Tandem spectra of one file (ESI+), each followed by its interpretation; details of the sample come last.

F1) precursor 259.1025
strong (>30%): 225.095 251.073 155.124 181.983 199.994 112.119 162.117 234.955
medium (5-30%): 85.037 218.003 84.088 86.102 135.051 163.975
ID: Unassigned. RT = 3.7 min

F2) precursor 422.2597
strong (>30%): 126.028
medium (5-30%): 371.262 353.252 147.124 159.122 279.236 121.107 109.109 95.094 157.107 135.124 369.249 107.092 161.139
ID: Fragments with one fitting formula: 147.124 C5H15N4O+. RT = 4.8 min

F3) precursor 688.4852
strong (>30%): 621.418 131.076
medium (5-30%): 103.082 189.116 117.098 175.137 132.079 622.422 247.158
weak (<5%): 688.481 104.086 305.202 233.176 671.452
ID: Tentative composition C33H70NO13+. A better scan would help confirm this. Much of the strong signal is not assigned to this ion. RT = 6.0 min

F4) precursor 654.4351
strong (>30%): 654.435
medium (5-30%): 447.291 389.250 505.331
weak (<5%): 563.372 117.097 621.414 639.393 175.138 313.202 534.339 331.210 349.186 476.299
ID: Mass differences fit C3H9NO2 to 563.372. Tentative formulas, best first: C32H65NO10P+ (76% of fragment height). RT = 8.9 min

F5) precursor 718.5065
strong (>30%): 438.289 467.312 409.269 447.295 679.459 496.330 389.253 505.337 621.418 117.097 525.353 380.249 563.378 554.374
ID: Tentative formulas, best first: C38H73NO9P+ (79% of fragment height). RT = 10.9 min

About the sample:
Source: Mus musculus
Acquired on: impact
Preparation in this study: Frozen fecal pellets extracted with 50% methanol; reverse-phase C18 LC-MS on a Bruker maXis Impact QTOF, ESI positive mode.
Extract: 50% methanol
Health: Chagas disease (infected)
Time: day 21 post-infection
Material: feces
Latitude and longitude as deposited: 32.84 N, 117.26 W
Treatment: Trypanosoma cruzi infection (CL+Luc)
Method: LC-MS C18 positive ESI, maXis Impact
Infection phase: post
Accession: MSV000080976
